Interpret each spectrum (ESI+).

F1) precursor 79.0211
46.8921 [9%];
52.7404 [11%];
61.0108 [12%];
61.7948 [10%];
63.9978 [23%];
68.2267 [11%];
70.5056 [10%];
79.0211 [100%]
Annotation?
C2H6OS, seen as [M+H]+; assigned to Dimethyl sulfoxide, C[S+](C)[O-]. tR 461 s. Energy setting: 50.

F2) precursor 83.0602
42.0338 [100%] (C2H4N+);
49.2920 [5%];
52.3794 [4%];
79.8656 [4%];
83.0605 [10%] (precursor)
Which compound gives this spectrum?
Ion formula C4H7N2+; adduct and structure open. A better scan would help confirm this. tR 461 s. Energy setting: 50.

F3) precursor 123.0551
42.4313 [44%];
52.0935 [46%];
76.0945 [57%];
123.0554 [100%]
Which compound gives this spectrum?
Ion formula C6H7N2O+; adduct and structure open. A better scan would help confirm this. The spectrum may be mixed. tR 461 s. Energy setting: 50.

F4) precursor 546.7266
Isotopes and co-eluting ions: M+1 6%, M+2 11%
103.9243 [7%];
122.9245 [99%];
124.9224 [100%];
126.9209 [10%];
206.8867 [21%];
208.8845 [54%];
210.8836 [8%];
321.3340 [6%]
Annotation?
Reads as inorganic or metal-containing ion. tR 462 s. Energy setting: 50.

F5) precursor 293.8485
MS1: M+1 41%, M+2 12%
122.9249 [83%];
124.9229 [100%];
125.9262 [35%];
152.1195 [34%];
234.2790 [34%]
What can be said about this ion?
Reads as inorganic or metal-containing ion. tR 462 s. Energy setting: 50.

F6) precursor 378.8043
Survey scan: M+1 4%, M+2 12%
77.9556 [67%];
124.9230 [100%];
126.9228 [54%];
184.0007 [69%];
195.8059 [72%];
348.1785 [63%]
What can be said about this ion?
Reads as inorganic or metal-containing ion. tR 462 s. Energy setting: 50.

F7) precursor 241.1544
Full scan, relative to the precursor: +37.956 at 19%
50.7333 [8%];
51.6322 [9%];
58.0652 [29%] (C3H8N+);
94.8910 [10%];
241.1547 [100%] (precursor)
Which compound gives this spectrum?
Ion formula C12H21N2O3+; adduct and structure open. A better scan would help confirm this. tR 462 s. Energy setting: 50.

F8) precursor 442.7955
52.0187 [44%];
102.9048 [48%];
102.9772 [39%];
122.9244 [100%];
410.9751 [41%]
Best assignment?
Reads as inorganic or metal-containing ion. tR 462 s. Energy setting: 50.

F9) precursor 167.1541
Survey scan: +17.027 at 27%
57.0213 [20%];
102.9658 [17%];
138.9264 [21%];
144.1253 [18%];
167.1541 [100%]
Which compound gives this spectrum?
Ion formula probably C10H19N2+. tR 462 s. Energy setting: 50.

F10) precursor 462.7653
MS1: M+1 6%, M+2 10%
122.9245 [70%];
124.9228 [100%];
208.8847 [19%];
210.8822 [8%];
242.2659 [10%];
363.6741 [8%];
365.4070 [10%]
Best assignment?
Reads as inorganic or metal-containing ion. tR 463 s. Energy setting: 50.

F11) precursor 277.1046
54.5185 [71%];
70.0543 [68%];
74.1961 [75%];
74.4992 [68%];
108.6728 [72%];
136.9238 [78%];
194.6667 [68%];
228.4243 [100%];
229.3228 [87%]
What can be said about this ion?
Ion formula probably C10H22KO6+. Another ion of the same compound would help confirm this. Some main peaks are unassigned, so the spectrum may be mixed. tR 463 s. Energy setting: 50.

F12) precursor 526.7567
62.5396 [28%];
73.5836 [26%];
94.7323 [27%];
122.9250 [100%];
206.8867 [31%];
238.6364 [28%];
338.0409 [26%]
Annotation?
Reads as inorganic or metal-containing ion. A better scan would help confirm this. tR 463 s. Energy setting: 50.

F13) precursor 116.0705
45.8025 [3%];
53.3000 [4%];
70.0651 [100%] (C4H8N+);
79.6954 [4%];
100.7901 [5%];
108.5848 [3%];
116.0706 [32%] (precursor)
Identity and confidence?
Likely formula C5H9NO2 ([M+H]+, ion C5H10NO2+). Class: Carboxylic acids and derivatives. A better scan would help confirm this. tR 463 s. Energy setting: 50.
Structure candidates for C5H9NO2 [M+H]+, most likely first: Proline, O=C(O)C1CCCN1: 33% | other: 67%

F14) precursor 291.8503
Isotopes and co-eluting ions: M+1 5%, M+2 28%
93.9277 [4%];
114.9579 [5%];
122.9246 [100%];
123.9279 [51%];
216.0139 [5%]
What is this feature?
Reads as inorganic or metal-containing ion. tR 464 s. Energy setting: 50.

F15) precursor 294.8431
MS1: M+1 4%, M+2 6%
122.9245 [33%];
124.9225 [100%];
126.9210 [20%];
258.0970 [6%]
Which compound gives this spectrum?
Reads as inorganic or metal-containing ion. tR 464 s. Energy setting: 50.

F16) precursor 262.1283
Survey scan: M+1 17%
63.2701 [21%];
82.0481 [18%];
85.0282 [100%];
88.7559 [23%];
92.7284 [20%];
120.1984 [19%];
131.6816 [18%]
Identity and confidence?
Ion formula C11H20NO6+; adduct and structure open. A better scan would help confirm this. Some main peaks are unassigned, so the spectrum may be mixed. tR 464 s. Energy setting: 50.

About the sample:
Source: Homo sapiens (uninfected)
Mass spectrometer: Thermo Orbitrap Exploris 240
Time: 12 h
Dose: 41 µM
Health: uninfected
Material: red blood cells
Sample: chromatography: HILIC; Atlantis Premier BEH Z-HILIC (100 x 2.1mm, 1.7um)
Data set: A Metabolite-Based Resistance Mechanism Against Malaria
